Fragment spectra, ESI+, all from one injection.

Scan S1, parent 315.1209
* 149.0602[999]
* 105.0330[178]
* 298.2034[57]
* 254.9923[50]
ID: [M+H]+ of C18H18O5, probably Diethylene glycol dibenzoate, O=C(OCCOCCOC(=O)c1ccccc1)c1ccccc1. (p = 0.88). Retention time: 0.7 min.
Possible structures for C18H18O5 [M+H]+ (probability): Diethylene glycol dibenzoate, O=C(OCCOCCOC(=O)c1ccccc1)c1ccccc1 (0.88); not listed (0.12)

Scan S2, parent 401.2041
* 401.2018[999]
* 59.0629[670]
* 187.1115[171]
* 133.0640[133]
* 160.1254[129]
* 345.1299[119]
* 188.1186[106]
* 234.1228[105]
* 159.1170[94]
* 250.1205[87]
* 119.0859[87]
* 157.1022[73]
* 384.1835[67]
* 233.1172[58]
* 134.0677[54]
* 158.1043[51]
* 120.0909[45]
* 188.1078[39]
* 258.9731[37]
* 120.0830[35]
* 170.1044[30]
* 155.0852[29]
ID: Fragments with one fitting formula: 159.1170 C12H15+, 157.1022 C12H13+, 119.0859 C9H11+. Retention time: 1.0 min.

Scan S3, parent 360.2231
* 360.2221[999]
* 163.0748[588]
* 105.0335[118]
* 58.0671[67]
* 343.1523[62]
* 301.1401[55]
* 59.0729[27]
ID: No annotation. Retention time: 1.1 min.

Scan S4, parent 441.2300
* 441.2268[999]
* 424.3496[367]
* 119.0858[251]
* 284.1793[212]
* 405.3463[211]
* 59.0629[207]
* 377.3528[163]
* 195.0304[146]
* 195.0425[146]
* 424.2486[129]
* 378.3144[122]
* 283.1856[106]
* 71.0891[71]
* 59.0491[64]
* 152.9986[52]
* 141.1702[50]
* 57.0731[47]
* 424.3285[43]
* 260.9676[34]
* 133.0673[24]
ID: Fragments with one fitting formula: 119.0858 C9H11+, 59.0491 C3H7O+. Retention time: 1.1 min.

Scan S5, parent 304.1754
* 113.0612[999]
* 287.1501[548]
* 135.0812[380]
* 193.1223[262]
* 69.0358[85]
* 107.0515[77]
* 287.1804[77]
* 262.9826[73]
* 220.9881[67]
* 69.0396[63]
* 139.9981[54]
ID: Neutral losses: NH3 to 287.1501. Fragments with one fitting formula: 135.0812 C9H11O+. Retention time: 1.3 min.

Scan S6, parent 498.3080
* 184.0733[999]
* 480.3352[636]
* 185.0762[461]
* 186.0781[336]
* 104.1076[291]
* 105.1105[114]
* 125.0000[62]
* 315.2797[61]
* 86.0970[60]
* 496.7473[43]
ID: Fragments with one fitting formula: 104.1076 C5H14NO+, 86.0970 C5H12N+. Often a marker: 104.1076 (choline); isomers are possible. Retention time: 1.7 min.

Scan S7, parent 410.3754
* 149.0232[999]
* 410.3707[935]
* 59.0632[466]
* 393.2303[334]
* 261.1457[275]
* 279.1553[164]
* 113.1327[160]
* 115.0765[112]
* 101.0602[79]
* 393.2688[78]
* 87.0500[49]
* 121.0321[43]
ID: Fragments with one fitting formula: 115.0765 C6H11O2+, 113.1327 C8H17+. Retention time: 2.2 min.

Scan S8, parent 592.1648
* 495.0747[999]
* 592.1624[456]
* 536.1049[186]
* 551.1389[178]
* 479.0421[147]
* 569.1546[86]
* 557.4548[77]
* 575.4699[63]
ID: Ranked ion formulas (unconfirmed): C25H31NNaO14+ (score 0.09, explains 66%). Neutral losses: C4H8 to 536.1049. Retention time: 2.2 min.

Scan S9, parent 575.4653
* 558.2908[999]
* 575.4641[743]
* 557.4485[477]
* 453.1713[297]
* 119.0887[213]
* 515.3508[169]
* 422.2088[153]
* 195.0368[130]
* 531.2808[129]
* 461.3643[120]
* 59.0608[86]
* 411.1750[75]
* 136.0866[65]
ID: Fragments with one fitting formula: 136.0866 C7H10N3+, 59.0608 C2H7N2+. Retention time: 2.2 min.

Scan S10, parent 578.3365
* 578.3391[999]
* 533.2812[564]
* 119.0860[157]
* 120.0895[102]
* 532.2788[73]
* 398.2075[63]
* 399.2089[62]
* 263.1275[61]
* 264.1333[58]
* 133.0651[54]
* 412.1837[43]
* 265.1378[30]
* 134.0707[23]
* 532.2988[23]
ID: Neutral losses: C2H7N to 533.2812. Fragments with one fitting formula: 119.0860 C9H11+. Retention time: 2.2 min.

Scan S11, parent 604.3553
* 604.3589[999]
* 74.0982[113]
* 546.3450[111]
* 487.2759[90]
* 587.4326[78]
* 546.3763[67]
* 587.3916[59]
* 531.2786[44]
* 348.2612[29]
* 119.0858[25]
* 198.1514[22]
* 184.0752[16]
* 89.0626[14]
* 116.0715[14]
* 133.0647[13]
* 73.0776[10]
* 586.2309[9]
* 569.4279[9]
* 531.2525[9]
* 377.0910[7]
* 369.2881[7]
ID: Fragments with one fitting formula: 119.0858 C9H11+, 116.0715 C5H10NO2+. Retention time: 2.3 min.

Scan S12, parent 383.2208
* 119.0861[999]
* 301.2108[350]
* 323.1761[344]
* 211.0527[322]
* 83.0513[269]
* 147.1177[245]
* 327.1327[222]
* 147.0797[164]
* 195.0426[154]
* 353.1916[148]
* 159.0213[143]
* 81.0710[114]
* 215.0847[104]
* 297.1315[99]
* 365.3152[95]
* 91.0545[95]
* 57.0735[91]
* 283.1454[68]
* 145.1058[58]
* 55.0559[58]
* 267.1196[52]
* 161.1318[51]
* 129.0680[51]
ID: Fragments with one fitting formula: 147.1177 C11H15+, 119.0861 C9H11+, 81.0710 C6H9+. Retention time: 2.4 min.

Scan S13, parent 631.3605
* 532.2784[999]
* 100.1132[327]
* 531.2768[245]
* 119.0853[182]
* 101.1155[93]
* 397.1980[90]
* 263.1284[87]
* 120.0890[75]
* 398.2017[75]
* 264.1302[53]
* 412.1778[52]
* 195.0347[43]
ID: Best ion formula, uncertain: C34H56KO8+. This ion alone may not settle the call. (p = 0.55). Retention time: 3.0 min.

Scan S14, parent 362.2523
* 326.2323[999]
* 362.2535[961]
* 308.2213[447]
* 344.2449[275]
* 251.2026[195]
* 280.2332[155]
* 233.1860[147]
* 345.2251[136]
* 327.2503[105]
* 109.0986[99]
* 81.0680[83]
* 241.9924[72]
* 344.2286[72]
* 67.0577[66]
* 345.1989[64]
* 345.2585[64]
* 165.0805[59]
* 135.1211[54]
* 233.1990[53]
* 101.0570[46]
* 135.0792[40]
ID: C18H36NO6+; most likely C18H35NO6 as [M+H]+. No structure assigned. This scan alone may not settle the call. (p = 0.89). Retention time: 3.0 min.
Possible structures for C18H35NO6 [M+H]+ (probability): O=C(O)CNC(=O)CCCCCCCC(O)C(O)CCCCCCO (in silico) (0.15); not listed (0.85)

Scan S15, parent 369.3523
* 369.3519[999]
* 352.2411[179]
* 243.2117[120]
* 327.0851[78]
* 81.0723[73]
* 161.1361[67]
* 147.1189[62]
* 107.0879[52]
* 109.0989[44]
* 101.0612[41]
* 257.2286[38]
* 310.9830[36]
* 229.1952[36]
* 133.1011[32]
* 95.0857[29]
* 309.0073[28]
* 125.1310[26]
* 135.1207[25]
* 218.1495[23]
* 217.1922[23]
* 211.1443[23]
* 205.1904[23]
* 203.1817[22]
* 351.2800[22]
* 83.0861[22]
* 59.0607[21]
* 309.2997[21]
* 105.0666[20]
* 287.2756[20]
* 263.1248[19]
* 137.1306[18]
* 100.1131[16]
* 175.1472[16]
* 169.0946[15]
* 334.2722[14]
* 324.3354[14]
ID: Best ion formula, uncertain: C27H45+. Retention time: 3.0 min.

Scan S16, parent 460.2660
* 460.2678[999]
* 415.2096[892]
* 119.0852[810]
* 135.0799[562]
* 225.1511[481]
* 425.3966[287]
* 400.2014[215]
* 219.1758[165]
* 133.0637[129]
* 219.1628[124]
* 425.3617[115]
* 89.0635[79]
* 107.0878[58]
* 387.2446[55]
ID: Best ion formula, uncertain: C26H38NO6+. (p = 0.59). Retention time: 3.1 min.

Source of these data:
Species: Homo sapiens
Treatment: before aromatase inhibitor therapy
Material: serum
Clinical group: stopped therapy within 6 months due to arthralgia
Method: positive mode
Time: baseline
Project: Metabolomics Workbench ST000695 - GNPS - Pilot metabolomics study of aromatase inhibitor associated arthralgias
